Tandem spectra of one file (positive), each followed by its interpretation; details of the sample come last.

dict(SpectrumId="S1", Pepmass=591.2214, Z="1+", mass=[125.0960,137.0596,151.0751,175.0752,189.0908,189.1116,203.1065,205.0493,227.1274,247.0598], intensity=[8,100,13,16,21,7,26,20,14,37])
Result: Tentative formulas, best first: C33H35O10+ (94% of fragment height). The first would be C33H34O10 as [M+H]+. If C33H35O10+: peaks explained: 247.0598 C13H11O5+, 227.1274 C12H19O4+, 205.0493 C11H9O4+, 203.1065 C13H15O2+, 189.1116 C9H17O4+, 189.0908 C12H13O2+, 175.0752 C11H11O2+, 151.0751 C9H11O2+, 137.0596 C8H9O2+, 125.0960 C8H13O+. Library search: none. tR 5.8 min.

dict(SpectrumId="S2", Pepmass=639.3323, Z="1+", mass=[59.0493,89.0596,125.0959,189.1115,211.0936,225.1097,227.1273,437.2138,451.2292,639.3322], intensity=[8,7,10,8,8,10,14,8,18,100], annotation=["C3H7O+","C4H9O2+","C8H13O+","C9H17O4+","C9H16NaO4+","C10H18NaO4+","C12H19O4+","C21H34NaO8+","C22H36NaO8+","precursor"])
Result: C31H52NaO12+; most likely C31H52O12 as [M+Na]+. No structure assigned. Another ion of the same compound would help confirm this. Confidence 0.75. tR 5.7 min.

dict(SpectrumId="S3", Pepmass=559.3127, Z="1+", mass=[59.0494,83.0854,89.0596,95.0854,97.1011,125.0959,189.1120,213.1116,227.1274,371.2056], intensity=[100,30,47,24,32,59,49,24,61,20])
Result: By mass alone: 125.0959 C8H13O+, 97.1011 C7H13+, 95.0854 C7H11+, 89.0596 C4H9O2+, 83.0854 C6H11+, 59.0494 C3H7O+. Often a marker: 89.0596 (polyethylene glycol unit); isomers are possible. Formula: undetermined. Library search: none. tR 5.7 min.

dict(SpectrumId="S4", Pepmass=585.3257, Z="1+", mass=[83.0854,97.1011,107.0854,125.0959,153.0907,189.1119,227.1274,245.1379,397.2214,585.3257], intensity=[21,74,19,100,43,99,73,18,62,30], annotation=["C6H11+","C7H13+","C8H11+","C8H13O+","C9H13O2+","C9H17O4+","C12H19O4+","C12H21O5+","C21H33O7+","precursor"])
Result: Best ion formula, uncertain: C30H49O11+. Confidence 0.88. tR 5.8 min.

dict(SpectrumId="S5", Pepmass=567.3132, Z="1+", mass=[97.1011,107.0854,125.0959,153.0908,189.1119,227.1275,379.2106,397.2215,549.3041,567.3128], intensity=[28,11,42,100,46,34,36,13,16,100], annotation=["C7H13+","C8H11+","C8H13O+","C9H13O2+","C9H17O4+","C12H19O4+","C21H31O6+","C21H33O7+","C28H46NaO9+ loss of H2O","precursor"])
Result: Best ion formula, uncertain: C28H48NaO10+. Another ion of the same compound would help confirm this. Confidence 0.74. tR 5.8 min.

dict(SpectrumId="S6", Pepmass=573.3265, Z="1+", mass=[59.0494,89.0596,95.0854,97.1011,125.0960,133.0859,189.1119,227.1275,385.2218,573.3314], intensity=[40,66,44,52,81,36,76,100,42,39], annotation=["C3H7O+","C4H9O2+","C7H11+","C7H13+","C8H13O+","C6H13O3+","C9H17O4+","C12H19O4+","C20H33O7+","precursor"])
Result: Best ion formula, uncertain: C29H49O11+. Another ion of the same compound would help confirm this. Confidence 0.75. tR 5.9 min.

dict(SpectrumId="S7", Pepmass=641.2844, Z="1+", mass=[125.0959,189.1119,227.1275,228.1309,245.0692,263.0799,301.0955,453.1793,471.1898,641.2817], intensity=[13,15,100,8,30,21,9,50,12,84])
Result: By mass alone: 125.0959 C8H13O+. Tentative formulas, best first: C29H45N4O10S+ (96% of fragment height). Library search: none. tR 5.8 min.

dict(SpectrumId="S8", Pepmass=617.3506, Z="1+", mass=[59.0493,97.1011,125.0960,139.1116,189.1119,203.1275,227.1274,241.1431,411.2370,429.2475], intensity=[36,45,68,31,74,39,100,52,53,52], annotation=["C3H7O+","C7H13+","C8H13O+","C9H15O+","C9H17O4+","C10H19O4+","C12H19O4+","C13H21O4+","C22H35O7+","C22H37O8+"])
Result: Best ion formula, uncertain: C31H53O12+. tR 6.0 min.

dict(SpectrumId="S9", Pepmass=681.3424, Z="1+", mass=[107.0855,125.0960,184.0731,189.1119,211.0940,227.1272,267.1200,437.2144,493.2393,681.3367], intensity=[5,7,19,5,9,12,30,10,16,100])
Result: By mass alone: 125.0960 C8H13O+, 107.0855 C8H11+. Tentative formulas, best first: C37H54NaO8S+ (97% of fragment height). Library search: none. tR 5.8 min.

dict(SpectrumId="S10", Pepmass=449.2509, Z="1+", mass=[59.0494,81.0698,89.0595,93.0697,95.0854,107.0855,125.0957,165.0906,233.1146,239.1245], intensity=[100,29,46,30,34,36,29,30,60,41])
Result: By mass alone: 125.0957 C8H13O+, 107.0855 C8H11+, 95.0854 C7H11+, 93.0697 C7H9+, 89.0595 C4H9O2+, 81.0698 C6H9+, 59.0494 C3H7O+. Often a marker: 89.0595 (polyethylene glycol unit); isomers are possible. Tentative formulas, best first: C23H38NaO7+ (96% of fragment height). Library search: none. tR 5.7 min.

dict(SpectrumId="S11", Pepmass=615.3374, Z="1+", mass=[89.0595,97.1011,125.0959,137.0959,189.1119,227.1273,239.1274,409.2216,427.2320,579.3151], intensity=[26,30,57,46,46,100,42,46,33,23], annotation=["C4H9O2+","C7H13+","C8H13O+","C9H13O+","C9H17O4+","C12H19O4+","C13H19O4+","C22H33O7+","C22H35O8+","C31H47O10+ loss of 2 H2O"])
Result: C31H51O12+; most likely C31H50O12 as [M+H]+. No structure assigned. A better scan would help confirm this. Confidence 0.73. tR 5.9 min.

dict(SpectrumId="S12", Pepmass=508.3846, Z="1+", mass=[89.0596,95.0854,107.0854,121.1010,133.0858,135.1167,151.0963,191.1793,195.1226,283.1748], intensity=[59,23,32,27,45,100,21,51,55,54], annotation=["C4H9O2+","C7H11+","C8H11+","C9H13+","C6H13O3+","C10H15+","C6H15O4+","C14H23+","C8H19O5+","C12H27O7+"])
Result: C26H54NO8+; most likely C26H50O8 as [M+NH4]+. No structure assigned. Confidence 0.76. tR 5.8 min.

dict(SpectrumId="S13", Pepmass=113.0593, Z="1+", mass=[68.0495,69.0335,69.0700,70.0287,70.0651,79.0541,86.0599,96.0807,97.0647,113.0596], intensity=[4,61,4,3,3,7,3,7,2,100], annotation=["","C4H5O+ loss of C2H4O","C5H9+ loss of CO2","","","","","","","precursor"])
Result: [M+H-H2O]+ of C6H10O3; best candidate, uncertain: (Hydroxyethyl)methacrylate, C=C(C)C(=O)OCCO. Confidence 0.67. tR 6.0 min.
Possible structures for C6H10O3 [M+H-H2O]+ (probability): (Hydroxyethyl)methacrylate, C=C(C)C(=O)OCCO (67%); other (33%)

dict(SpectrumId="S14", Pepmass=357.2261, Z="1+", mass=[57.0701,83.0854,109.1011,111.0803,127.1116,149.0959,157.0857,175.0963,213.1118,357.2262], intensity=[45,44,10,27,25,16,10,34,9,100], annotation=["C4H9+","C6H11+","C8H13+","C7H11O+","C8H15O+","C10H13O+","C8H13O3+","C8H15O4+","C11H17O4+","precursor"])
Result: Best ion formula, uncertain: C19H33O6+. Confidence 0.69. tR 5.9 min.

dict(SpectrumId="S15", Pepmass=353.0777, Z="1+", mass=[67.0544,81.0698,95.0854,105.0338,107.0856,109.1011,171.1379,185.0244,311.1258,353.0776], intensity=[26,39,38,30,22,30,25,35,25,100], annotation=["C5H7+","C6H9+","C7H11+","C7H5O+","C8H11+","C8H13+","","","","precursor"])
Result: C18H18KO5+; most likely C18H18O5 as [M+K]+. No structure assigned. A better scan would help confirm this. Confidence 0.71. tR 6.0 min.

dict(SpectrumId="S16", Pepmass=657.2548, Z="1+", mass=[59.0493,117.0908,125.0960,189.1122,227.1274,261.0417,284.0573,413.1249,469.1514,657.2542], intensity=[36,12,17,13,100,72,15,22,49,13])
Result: By mass alone: 125.0960 C8H13O+, 117.0908 C6H13O2+, 59.0493 C3H7O+. Tentative formulas, best first: C35H37N4O9+ (96% of fragment height). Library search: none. tR 5.8 min.

dict(SpectrumId="S17", Pepmass=625.3180, Z="1+", mass=[83.0854,97.1011,107.0855,125.0959,189.1118,211.0938,227.1274,437.2137,438.2174,625.3176], intensity=[1,4,1,7,6,22,10,27,4,100], annotation=["C6H11+","C7H13+","C8H11+","C8H13O+","C9H17O4+","C9H16NaO4+","C12H19O4+","C21H34NaO8+","","precursor"])
Result: Best ion formula, uncertain: C30H50NaO12+. tR 5.8 min.

dict(SpectrumId="S18", Pepmass=464.3577, Z="1+", mass=[89.0596,95.0854,107.0854,109.1011,121.1010,133.0858,135.1167,151.0963,191.1792,239.1486], intensity=[60,26,28,20,28,45,100,32,55,92], annotation=["","C7H11+","C8H11+","C8H13+","C9H13+","","C10H15+","C6H15O4+","C14H23+","C10H23O6+"])
Result: Best ion formula, uncertain: C24H50NO7+. Another ion of the same compound would help confirm this. Confidence 0.65. tR 5.8 min.

dict(SpectrumId="S19", Pepmass=715.2731, Z="1+", mass=[137.0596,145.0282,151.0751,163.0751,177.0544,178.0579,189.0908,203.1065], intensity=[27,25,4,4,100,5,5,9], annotation=["C8H9O2+","C9H5O2+","C9H11O2+","C10H11O2+","C10H9O3+","","C12H13O2+","C13H15O2+"])
Result: Best ion formula, uncertain: C40H43O12+. Confidence 0.88. tR 5.8 min.

dict(SpectrumId="S20", Pepmass=513.3404, Z="1+", mass=[59.0494,89.0596,95.0854,125.0960,171.0626,215.0888,227.1276,259.1148,303.1409,513.3402], intensity=[3,3,4,4,3,10,3,13,26,100], annotation=["C3H7O+","C4H9O2+","C7H11+","C8H13O+","C6H12NaO4+","C8H16NaO5+","C12H19O4+","C10H20NaO6+","C12H24NaO7+","precursor"])
Result: C26H50NaO8+; most likely C26H50O8 as [M+Na]+. No structure assigned. A better scan would help confirm this. Confidence 0.70. tR 5.9 min.

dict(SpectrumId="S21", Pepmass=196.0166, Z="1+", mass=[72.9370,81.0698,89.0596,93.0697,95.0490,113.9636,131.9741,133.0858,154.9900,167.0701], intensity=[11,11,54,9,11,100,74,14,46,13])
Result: Probably not a sample metabolite as such: iron adduct ion, FeC6H10N3O+. Confidence 0.60. tR 5.8 min.

dict(SpectrumId="S22", Pepmass=634.3773, Z="1+", mass=[89.0596,97.1011,125.0959,189.1120,203.1275,227.1274,241.1431,411.2369,415.2322,429.2477], intensity=[30,32,50,70,36,100,51,52,32,57], annotation=["C4H9O2+","C7H13+","C8H13O+","C9H17O4+","C10H19O4+","C12H19O4+","C13H21O4+","C22H35O7+","C21H35O8+","C22H37O8+"])
Result: Best ion formula, uncertain: C31H56NO12+. tR 6.0 min.

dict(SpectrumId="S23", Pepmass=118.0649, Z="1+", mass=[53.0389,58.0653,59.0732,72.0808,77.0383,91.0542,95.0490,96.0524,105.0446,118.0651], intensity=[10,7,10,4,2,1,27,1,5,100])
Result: Composition C8H8N+; not identified further. tR 5.9 min.

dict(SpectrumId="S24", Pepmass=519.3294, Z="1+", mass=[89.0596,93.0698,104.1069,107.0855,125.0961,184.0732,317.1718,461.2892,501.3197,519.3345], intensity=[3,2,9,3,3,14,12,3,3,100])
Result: Losses from the precursor: H2O to 501.3197. By mass alone: 125.0961 C8H13O+, 107.0855 C8H11+, 104.1069 C5H14NO+, 93.0698 C7H9+, 89.0596 C4H9O2+. Often a marker: 104.1069 (choline), 89.0596 (polyethylene glycol unit); isomers are possible. Formula: undetermined. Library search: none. tR 6.0 min.

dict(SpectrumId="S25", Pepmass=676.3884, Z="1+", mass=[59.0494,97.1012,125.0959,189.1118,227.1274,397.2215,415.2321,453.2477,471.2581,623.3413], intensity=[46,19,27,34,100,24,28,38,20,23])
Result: By mass alone: 125.0959 C8H13O+, 97.1012 C7H13+, 59.0494 C3H7O+. Tentative formulas, best first: C33H58NO13+ (97% of fragment height). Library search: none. tR 5.8 min.

dict(SpectrumId="S26", Pepmass=589.3598, Z="1+", mass=[97.1011,125.0959,139.1116,189.1119,203.1274,227.1273,241.1427,383.2436,401.2571,553.3363], intensity=[59,84,38,97,50,100,41,33,33,28], annotation=["C7H13+","C8H13O+","C9H15O+","C9H17O4+","C10H19O4+","C12H19O4+","C13H21O4+","","","C30H49O9+ loss of 2 H2O"])
Result: Best ion formula, uncertain: C30H53O11+. tR 5.9 min.

dict(SpectrumId="S27", Pepmass=644.3605, Z="1+", mass=[59.0493,125.0960,163.1115,189.1118,213.1116,227.1274,383.2057,401.2159,439.2314,609.3239], intensity=[26,26,21,27,38,100,33,16,27,32], annotation=["C3H7O+","C8H13O+","C11H15O+","C9H17O4+","C11H17O4+","C12H19O4+","C20H31O7+","C20H33O8+","",""])
Result: Best ion formula, uncertain: C30H55NNaO12+. Another ion of the same compound would help confirm this. Confidence 0.57. tR 6.0 min.

dict(SpectrumId="S28", Pepmass=381.2608, Z="1+", mass=[59.0493,95.0854,107.0852,125.0962,171.0625,173.0782,381.2607], intensity=[2,1,1,1,24,4,100], annotation=["C3H7O+","C7H11+","C8H11+","C8H13O+","C6H12NaO4+","C6H14NaO4+","precursor"])
Result: Best ion formula, uncertain: C20H38NaO5+. Confidence 0.69. tR 5.8 min.

dict(SpectrumId="S29", Pepmass=376.3051, Z="1+", mass=[83.0854,89.0596,95.0854,107.0854,109.1011,121.1011,135.1167,151.0963,153.1272,191.1792], intensity=[19,29,32,25,26,28,100,56,20,47], annotation=["C6H11+","","C7H11+","C8H11+","C8H13+","C9H13+","C10H15+","C6H15O4+","C10H17O+","C14H23+"])
Result: C20H42NO5+; most likely C20H38O5 as [M+NH4]+. No structure assigned. Confidence 0.88. tR 5.8 min.

dict(SpectrumId="S30", Pepmass=674.3716, Z="1+", mass=[97.1011,107.0854,125.0960,189.1118,227.1275,397.2215,415.2321,451.2322,469.2424,639.3361], intensity=[26,12,45,49,100,30,25,14,45,17], annotation=["C7H13+","C8H11+","C8H13O+","C9H17O4+","C12H19O4+","C21H33O7+","C21H35O8+","C24H35O8+","C24H37O9+","C33H51O12+ loss of H2O + NH3"])
Result: Best ion formula, uncertain: C33H56NO13+. Another ion of the same compound would help confirm this. Confidence 0.71. tR 5.9 min.

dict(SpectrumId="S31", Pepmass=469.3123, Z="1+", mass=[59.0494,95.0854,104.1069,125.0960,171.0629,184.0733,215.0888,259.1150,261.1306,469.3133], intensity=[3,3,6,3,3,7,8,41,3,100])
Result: By mass alone: 125.0960 C8H13O+, 104.1069 C5H14NO+, 95.0854 C7H11+, 59.0494 C3H7O+. Formula: undetermined. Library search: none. tR 5.9 min.

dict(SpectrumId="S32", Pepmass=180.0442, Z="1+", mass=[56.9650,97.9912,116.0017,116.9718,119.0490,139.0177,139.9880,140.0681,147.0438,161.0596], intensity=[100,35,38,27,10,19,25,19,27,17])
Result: Formula: undetermined. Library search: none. tR 5.9 min.

dict(SpectrumId="S33", Pepmass=595.3063, Z="1+", mass=[89.0596,95.0854,125.0959,133.0858,135.1167,211.0938,227.1273,407.2029,437.2131,595.3053], intensity=[14,6,8,10,11,9,8,17,8,100], annotation=["C4H9O2+","C7H11+","C8H13O+","C6H13O3+","C10H15+","C9H16NaO4+","C12H19O4+","C20H32NaO7+","C21H34NaO8+","precursor"])
Result: Best ion formula, uncertain: C29H48NaO11+. Another ion of the same compound would help confirm this. Confidence 0.57. tR 5.9 min.

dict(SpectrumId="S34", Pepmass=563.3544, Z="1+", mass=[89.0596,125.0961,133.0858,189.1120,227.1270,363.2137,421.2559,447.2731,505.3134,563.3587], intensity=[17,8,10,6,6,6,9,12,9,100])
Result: By mass alone: 133.0858 C6H13O3+, 125.0961 C8H13O+, 89.0596 C4H9O2+. Often a marker: 133.0858 (polyethylene glycol unit), 89.0596 (polyethylene glycol unit); isomers are possible. Tentative formulas, best first: C30H52NaO8+ (89% of fragment height). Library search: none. tR 5.9 min.

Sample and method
Source given for the study: built environment
Mass spectrometer: Q Exactive
Study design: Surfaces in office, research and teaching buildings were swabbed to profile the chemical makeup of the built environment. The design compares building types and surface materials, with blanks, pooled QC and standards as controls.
This injection: method: C18 positive ESI Q Exactive Plus; setting: office building; material: cloth surface swab; surface location: floor_addIfOfficeOrLab; extract: 50% ethanol
Title: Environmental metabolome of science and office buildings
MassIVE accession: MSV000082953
